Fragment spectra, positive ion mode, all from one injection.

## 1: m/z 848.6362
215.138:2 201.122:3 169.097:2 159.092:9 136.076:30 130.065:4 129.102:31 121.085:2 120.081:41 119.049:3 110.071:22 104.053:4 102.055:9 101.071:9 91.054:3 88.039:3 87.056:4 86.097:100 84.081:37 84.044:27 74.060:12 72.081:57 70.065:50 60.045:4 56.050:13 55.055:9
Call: Low-mass fragments fit 159.092 C10H11N2+, 136.076 C8H10NO+, 129.102 C6H13N2O+, 120.081 C8H10N+, 110.071 C5H8N3+, 102.055 C4H8NO2+, 101.071 C4H9N2O+, 86.097 C5H12N+, 84.081 C5H10N+, 84.044 C4H6NO+, 74.060 C3H8NO+, 72.081 C4H10N+, 70.065 C4H8N+, 56.050 C3H6N+, 55.055 C4H7+. Often a marker: 136.076 (tyrosine immonium), 120.081 (phenylalanine immonium), 110.071 (histidine immonium); isomers are possible. Observed at 311 s.

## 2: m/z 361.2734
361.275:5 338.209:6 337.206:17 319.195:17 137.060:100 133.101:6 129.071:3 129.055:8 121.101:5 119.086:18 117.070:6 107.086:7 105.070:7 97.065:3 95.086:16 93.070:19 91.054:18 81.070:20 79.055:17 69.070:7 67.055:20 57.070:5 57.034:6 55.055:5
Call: Tentative composition C23H37O3+. Possibly formed in the source. Observed at 355 s.
Annotated peaks: 361.275 = C23H37O3+ (precursor) | 137.060 = C8H9O2+ | 133.101 = C10H13+ | 129.055 = C6H9O3+ | 121.101 = C9H13+ | 119.086 = C9H11+ | 117.070 = C9H9+ | 107.086 = C8H11+ | 105.070 = C8H9+ | 95.086 = C7H11+ | 93.070 = C7H9+ | 91.054 = C7H7+ | 81.070 = C6H9+ | 79.055 = C6H7+ | 69.070 = C5H9+ | 67.055 = C5H7+ | 57.070 = C4H9+ | 57.034 = C3H5O+ | 55.055 = C4H7+

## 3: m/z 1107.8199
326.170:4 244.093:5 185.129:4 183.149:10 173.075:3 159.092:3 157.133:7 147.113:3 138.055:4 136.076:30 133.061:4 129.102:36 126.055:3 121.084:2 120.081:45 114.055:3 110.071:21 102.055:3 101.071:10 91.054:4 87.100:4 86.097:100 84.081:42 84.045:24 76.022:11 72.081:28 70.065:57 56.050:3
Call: Low-mass fragments fit 136.076 C8H10NO+, 129.102 C6H13N2O+, 120.081 C8H10N+, 110.071 C5H8N3+, 101.071 C4H9N2O+, 86.097 C5H12N+, 84.081 C5H10N+, 84.045 C4H6NO+, 72.081 C4H10N+, 70.065 C4H8N+. Often a marker: 136.076 (tyrosine immonium), 120.081 (phenylalanine immonium), 110.071 (histidine immonium); isomers are possible. Observed at 323 s.

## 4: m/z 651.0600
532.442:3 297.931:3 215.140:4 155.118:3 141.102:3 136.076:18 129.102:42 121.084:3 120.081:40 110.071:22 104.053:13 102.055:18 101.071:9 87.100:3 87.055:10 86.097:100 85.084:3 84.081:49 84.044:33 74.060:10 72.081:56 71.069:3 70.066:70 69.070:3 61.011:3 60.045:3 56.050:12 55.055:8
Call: Low-mass fragments fit 136.076 C8H10NO+, 129.102 C6H13N2O+, 120.081 C8H10N+, 110.071 C5H8N3+, 102.055 C4H8NO2+, 101.071 C4H9N2O+, 87.055 C3H7N2O+, 86.097 C5H12N+, 84.081 C5H10N+, 84.044 C4H6NO+, 74.060 C3H8NO+, 72.081 C4H10N+, 70.066 C4H8N+, 56.050 C3H6N+, 55.055 C4H7+. Often a marker: 136.076 (tyrosine immonium), 120.081 (phenylalanine immonium), 110.071 (histidine immonium); isomers are possible. Observed at 246 s.

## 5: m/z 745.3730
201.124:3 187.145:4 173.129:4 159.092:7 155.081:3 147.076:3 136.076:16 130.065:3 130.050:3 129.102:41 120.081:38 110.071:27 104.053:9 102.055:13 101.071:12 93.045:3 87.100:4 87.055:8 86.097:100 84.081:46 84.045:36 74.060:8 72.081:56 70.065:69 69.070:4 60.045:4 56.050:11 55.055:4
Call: Low-mass fragments fit 159.092 C10H11N2+, 136.076 C8H10NO+, 129.102 C6H13N2O+, 120.081 C8H10N+, 110.071 C5H8N3+, 102.055 C4H8NO2+, 101.071 C4H9N2O+, 87.055 C3H7N2O+, 86.097 C5H12N+, 84.081 C5H10N+, 84.045 C4H6NO+, 74.060 C3H8NO+, 72.081 C4H10N+, 70.065 C4H8N+, 56.050 C3H6N+. Often a marker: 136.076 (tyrosine immonium), 120.081 (phenylalanine immonium), 110.071 (histidine immonium); isomers are possible. Observed at 255 s.

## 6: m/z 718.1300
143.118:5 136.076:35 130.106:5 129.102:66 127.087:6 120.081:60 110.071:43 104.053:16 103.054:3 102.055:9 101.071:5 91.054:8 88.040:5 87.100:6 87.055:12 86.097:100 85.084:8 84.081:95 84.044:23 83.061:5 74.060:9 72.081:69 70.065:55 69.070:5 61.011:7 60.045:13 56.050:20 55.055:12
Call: Low-mass fragments fit 136.076 C8H10NO+, 129.102 C6H13N2O+, 120.081 C8H10N+, 110.071 C5H8N3+, 102.055 C4H8NO2+, 101.071 C4H9N2O+, 91.054 C7H7+, 87.055 C3H7N2O+, 86.097 C5H12N+, 84.081 C5H10N+, 84.044 C4H6NO+, 83.061 C4H7N2+, 74.060 C3H8NO+, 72.081 C4H10N+, 70.065 C4H8N+, 69.070 C5H9+, 60.045 C2H6NO+, 56.050 C3H6N+, 55.055 C4H7+. Often a marker: 136.076 (tyrosine immonium), 120.081 (phenylalanine immonium), 110.071 (histidine immonium); isomers are possible. Observed at 267 s.

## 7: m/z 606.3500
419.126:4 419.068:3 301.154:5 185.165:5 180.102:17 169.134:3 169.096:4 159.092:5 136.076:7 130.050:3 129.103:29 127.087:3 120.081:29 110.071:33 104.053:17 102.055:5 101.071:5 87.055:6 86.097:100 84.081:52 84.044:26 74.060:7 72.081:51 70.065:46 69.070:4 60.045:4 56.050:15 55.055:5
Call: Ion C30H48N5O8+, likely [M+H]+ of C30H47N5O8; structure open. Observed at 259 s.
Annotated peaks: 185.165 = C10H21N2O+ | 180.102 = C10H14NO2+ | 159.092 = C10H11N2+ | 136.076 = C8H10NO+ | 129.103 = C6H13N2O+ | 120.081 = C8H10N+ | 110.071 = C5H8N3+ | 102.055 = C4H8NO2+ | 101.071 = C4H9N2O+ | 87.055 = C3H7N2O+ | 86.097 = C5H12N+ | 84.081 = C5H10N+ | 84.044 = C4H6NO+ | 74.060 = C3H8NO+ | 72.081 = C4H10N+ | 70.065 = C4H8N+ | 69.070 = C5H9+ | 60.045 = C2H6NO+ | 56.050 = C3H6N+ | 55.055 = C4H7+

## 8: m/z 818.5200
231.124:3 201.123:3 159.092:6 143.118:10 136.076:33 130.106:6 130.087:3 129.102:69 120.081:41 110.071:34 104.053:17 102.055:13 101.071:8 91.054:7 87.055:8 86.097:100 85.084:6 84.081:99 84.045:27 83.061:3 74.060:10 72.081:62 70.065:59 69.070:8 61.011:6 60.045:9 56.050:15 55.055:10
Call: Low-mass fragments fit 159.092 C10H11N2+, 143.118 C7H15N2O+, 136.076 C8H10NO+, 129.102 C6H13N2O+, 120.081 C8H10N+, 110.071 C5H8N3+, 102.055 C4H8NO2+, 101.071 C4H9N2O+, 91.054 C7H7+, 87.055 C3H7N2O+, 86.097 C5H12N+, 84.081 C5H10N+, 84.045 C4H6NO+, 74.060 C3H8NO+, 72.081 C4H10N+, 70.065 C4H8N+, 69.070 C5H9+, 60.045 C2H6NO+, 56.050 C3H6N+, 55.055 C4H7+. Often a marker: 136.076 (tyrosine immonium), 120.081 (phenylalanine immonium), 110.071 (histidine immonium); isomers are possible. Observed at 263 s.

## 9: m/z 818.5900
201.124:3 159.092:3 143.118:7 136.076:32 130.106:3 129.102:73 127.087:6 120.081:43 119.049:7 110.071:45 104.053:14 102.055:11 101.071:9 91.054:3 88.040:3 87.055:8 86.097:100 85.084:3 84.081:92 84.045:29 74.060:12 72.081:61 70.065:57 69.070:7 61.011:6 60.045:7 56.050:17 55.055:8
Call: Low-mass fragments fit 143.118 C7H15N2O+, 136.076 C8H10NO+, 129.102 C6H13N2O+, 127.087 C6H11N2O+, 120.081 C8H10N+, 110.071 C5H8N3+, 102.055 C4H8NO2+, 101.071 C4H9N2O+, 87.055 C3H7N2O+, 86.097 C5H12N+, 84.081 C5H10N+, 84.045 C4H6NO+, 74.060 C3H8NO+, 72.081 C4H10N+, 70.065 C4H8N+, 69.070 C5H9+, 60.045 C2H6NO+, 56.050 C3H6N+, 55.055 C4H7+. Often a marker: 136.076 (tyrosine immonium), 120.081 (phenylalanine immonium), 110.071 (histidine immonium); isomers are possible. Observed at 264 s.

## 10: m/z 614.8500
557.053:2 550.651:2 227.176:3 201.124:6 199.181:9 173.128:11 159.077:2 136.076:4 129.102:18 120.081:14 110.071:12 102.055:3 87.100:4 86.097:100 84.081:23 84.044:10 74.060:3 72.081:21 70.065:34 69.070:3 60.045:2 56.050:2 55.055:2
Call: Low-mass fragments fit 129.102 C6H13N2O+, 120.081 C8H10N+, 110.071 C5H8N3+, 86.097 C5H12N+, 84.081 C5H10N+, 84.044 C4H6NO+, 72.081 C4H10N+, 70.065 C4H8N+. Often a marker: 86.097 (leucine or isoleucine immonium), 84.081 (lysine or pipecolate immonium), 70.065 (proline immonium); isomers are possible. Observed at 249 s.

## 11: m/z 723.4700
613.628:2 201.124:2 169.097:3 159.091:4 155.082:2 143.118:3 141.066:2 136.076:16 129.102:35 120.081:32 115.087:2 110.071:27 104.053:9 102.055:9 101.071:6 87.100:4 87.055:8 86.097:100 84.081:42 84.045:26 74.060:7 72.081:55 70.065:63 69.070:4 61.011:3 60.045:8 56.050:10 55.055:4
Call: Low-mass fragments fit 136.076 C8H10NO+, 129.102 C6H13N2O+, 120.081 C8H10N+, 110.071 C5H8N3+, 102.055 C4H8NO2+, 101.071 C4H9N2O+, 87.055 C3H7N2O+, 86.097 C5H12N+, 84.081 C5H10N+, 84.045 C4H6NO+, 74.060 C3H8NO+, 72.081 C4H10N+, 70.065 C4H8N+, 60.045 C2H6NO+, 56.050 C3H6N+. Often a marker: 136.076 (tyrosine immonium), 120.081 (phenylalanine immonium), 110.071 (histidine immonium); isomers are possible. Observed at 255 s.

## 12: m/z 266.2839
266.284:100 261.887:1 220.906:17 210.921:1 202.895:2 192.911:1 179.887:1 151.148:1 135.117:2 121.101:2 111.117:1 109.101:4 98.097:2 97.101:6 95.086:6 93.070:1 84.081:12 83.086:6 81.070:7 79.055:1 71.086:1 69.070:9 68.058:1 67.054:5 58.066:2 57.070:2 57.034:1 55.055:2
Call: Ion formula C18H36N+; adduct and structure open. Possibly formed in the source. Observed at 382 s.
Annotated peaks: 266.284 = C18H36N+ (precursor) | 151.148 = C11H19+ | 135.117 = C10H15+ | 121.101 = C9H13+ | 111.117 = C8H15+ | 109.101 = C8H13+ | 98.097 = C6H12N+ | 97.101 = C7H13+ | 95.086 = C7H11+ | 93.070 = C7H9+ | 84.081 = C5H10N+ | 83.086 = C6H11+ | 81.070 = C6H9+ | 79.055 = C6H7+ | 71.086 = C5H11+ | 69.070 = C5H9+ | 67.054 = C5H7+ | 58.066 = C3H8N+ | 57.070 = C4H9+ | 55.055 = C4H7+

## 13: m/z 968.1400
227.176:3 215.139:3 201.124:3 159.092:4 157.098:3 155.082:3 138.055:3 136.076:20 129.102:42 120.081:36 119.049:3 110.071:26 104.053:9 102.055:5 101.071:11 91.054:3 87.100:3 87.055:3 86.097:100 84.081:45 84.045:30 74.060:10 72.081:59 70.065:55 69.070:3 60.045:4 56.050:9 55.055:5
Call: Low-mass fragments fit 136.076 C8H10NO+, 129.102 C6H13N2O+, 120.081 C8H10N+, 110.071 C5H8N3+, 101.071 C4H9N2O+, 86.097 C5H12N+, 84.081 C5H10N+, 84.045 C4H6NO+, 74.060 C3H8NO+, 72.081 C4H10N+, 70.065 C4H8N+, 56.050 C3H6N+. Often a marker: 136.076 (tyrosine immonium), 120.081 (phenylalanine immonium), 110.071 (histidine immonium); isomers are possible. Observed at 283 s.

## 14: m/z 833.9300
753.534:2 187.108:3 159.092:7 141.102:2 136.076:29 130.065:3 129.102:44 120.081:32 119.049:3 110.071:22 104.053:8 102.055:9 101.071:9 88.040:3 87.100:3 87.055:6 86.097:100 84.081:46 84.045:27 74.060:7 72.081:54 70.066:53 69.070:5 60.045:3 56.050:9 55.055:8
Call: Low-mass fragments fit 159.092 C10H11N2+, 136.076 C8H10NO+, 129.102 C6H13N2O+, 120.081 C8H10N+, 110.071 C5H8N3+, 102.055 C4H8NO2+, 101.071 C4H9N2O+, 87.055 C3H7N2O+, 86.097 C5H12N+, 84.081 C5H10N+, 84.045 C4H6NO+, 74.060 C3H8NO+, 72.081 C4H10N+, 70.066 C4H8N+, 69.070 C5H9+, 56.050 C3H6N+, 55.055 C4H7+. Often a marker: 136.076 (tyrosine immonium), 120.081 (phenylalanine immonium), 110.071 (histidine immonium); isomers are possible. Observed at 262 s.

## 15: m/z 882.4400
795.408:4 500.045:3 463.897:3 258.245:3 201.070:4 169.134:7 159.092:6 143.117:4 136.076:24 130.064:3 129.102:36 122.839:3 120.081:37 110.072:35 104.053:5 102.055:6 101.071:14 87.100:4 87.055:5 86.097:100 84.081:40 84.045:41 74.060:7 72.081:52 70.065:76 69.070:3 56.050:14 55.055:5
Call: Tentative composition C47H60N7O10+. This ion alone may not settle the call. Observed at 241 s.
Annotated peaks: 795.408 = C44H55N6O8+ (loss of C3H5NO2) | 169.134 = C9H17N2O+ | 159.092 = C10H11N2+ | 143.117 = C7H15N2O+ | 136.076 = C8H10NO+ | 129.102 = C6H13N2O+ | 120.081 = C8H10N+ | 110.072 = C5H8N3+ | 102.055 = C4H8NO2+ | 101.071 = C4H9N2O+ | 87.055 = C3H7N2O+ | 86.097 = C5H12N+ | 84.081 = C5H10N+ | 84.045 = C4H6NO+ | 74.060 = C3H8NO+ | 72.081 = C4H10N+ | 70.065 = C4H8N+ | 56.050 = C3H6N+ | 55.055 = C4H7+

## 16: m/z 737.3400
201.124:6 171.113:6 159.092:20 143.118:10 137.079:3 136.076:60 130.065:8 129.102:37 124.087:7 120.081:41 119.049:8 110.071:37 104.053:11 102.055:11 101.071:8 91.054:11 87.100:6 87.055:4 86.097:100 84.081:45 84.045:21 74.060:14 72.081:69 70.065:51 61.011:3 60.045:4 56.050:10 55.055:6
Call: Low-mass fragments fit 159.092 C10H11N2+, 143.118 C7H15N2O+, 136.076 C8H10NO+, 130.065 C9H8N+, 124.087 C6H10N3+, 120.081 C8H10N+, 110.071 C5H8N3+, 102.055 C4H8NO2+, 101.071 C4H9N2O+, 91.054 C7H7+, 86.097 C5H12N+, 84.081 C5H10N+, 84.045 C4H6NO+, 74.060 C3H8NO+, 72.081 C4H10N+, 70.065 C4H8N+, 56.050 C3H6N+, 55.055 C4H7+. Often a marker: 159.092 (tryptophan immonium), 136.076 (tyrosine immonium), 120.081 (phenylalanine immonium); isomers are possible. Observed at 242 s.

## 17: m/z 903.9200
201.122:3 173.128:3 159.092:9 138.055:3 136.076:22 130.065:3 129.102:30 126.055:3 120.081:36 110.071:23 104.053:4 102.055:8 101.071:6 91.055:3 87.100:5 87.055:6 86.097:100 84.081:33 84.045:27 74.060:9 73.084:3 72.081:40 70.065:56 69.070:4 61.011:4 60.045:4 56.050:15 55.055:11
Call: Low-mass fragments fit 159.092 C10H11N2+, 136.076 C8H10NO+, 129.102 C6H13N2O+, 120.081 C8H10N+, 110.071 C5H8N3+, 102.055 C4H8NO2+, 101.071 C4H9N2O+, 87.055 C3H7N2O+, 86.097 C5H12N+, 84.081 C5H10N+, 84.045 C4H6NO+, 74.060 C3H8NO+, 72.081 C4H10N+, 70.065 C4H8N+, 56.050 C3H6N+, 55.055 C4H7+. Often a marker: 136.076 (tyrosine immonium), 120.081 (phenylalanine immonium), 110.071 (histidine immonium); isomers are possible. Observed at 314 s.

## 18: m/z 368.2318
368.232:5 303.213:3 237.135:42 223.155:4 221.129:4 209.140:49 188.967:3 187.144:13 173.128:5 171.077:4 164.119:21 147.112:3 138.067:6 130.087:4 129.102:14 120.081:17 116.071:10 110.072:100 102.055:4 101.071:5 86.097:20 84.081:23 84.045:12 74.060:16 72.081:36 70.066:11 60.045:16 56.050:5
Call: Low-mass fragments fit 129.102 C6H13N2O+, 120.081 C8H10N+, 116.071 C5H10NO2+, 110.072 C5H8N3+, 101.071 C4H9N2O+, 86.097 C5H12N+, 84.081 C5H10N+, 84.045 C4H6NO+, 74.060 C3H8NO+, 72.081 C4H10N+, 70.066 C4H8N+, 60.045 C2H6NO+. Often a marker: 120.081 (phenylalanine immonium), 110.072 (histidine immonium), 86.097 (leucine or isoleucine immonium); isomers are possible. Observed at 43 s.

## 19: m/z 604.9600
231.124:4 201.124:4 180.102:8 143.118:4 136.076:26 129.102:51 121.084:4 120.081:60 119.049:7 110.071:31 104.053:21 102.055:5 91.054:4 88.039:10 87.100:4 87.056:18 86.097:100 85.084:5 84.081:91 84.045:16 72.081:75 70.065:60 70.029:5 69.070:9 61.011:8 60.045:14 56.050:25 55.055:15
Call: Low-mass fragments fit 136.076 C8H10NO+, 120.081 C8H10N+, 110.071 C5H8N3+, 88.039 C3H6NO2+, 87.056 C3H7N2O+, 86.097 C5H12N+, 84.081 C5H10N+, 84.045 C4H6NO+, 72.081 C4H10N+, 70.065 C4H8N+, 69.070 C5H9+, 60.045 C2H6NO+, 56.050 C3H6N+, 55.055 C4H7+. Often a marker: 136.076 (tyrosine immonium), 120.081 (phenylalanine immonium), 110.071 (histidine immonium); isomers are possible. Observed at 264 s.

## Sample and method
Organism or sample type: Mus musculus
Acquired on: Q Exactive
Extract: methanol-water (1:1)
Method: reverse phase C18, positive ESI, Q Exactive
Title: ABX 3D Mouse Plates 1-16
Accession: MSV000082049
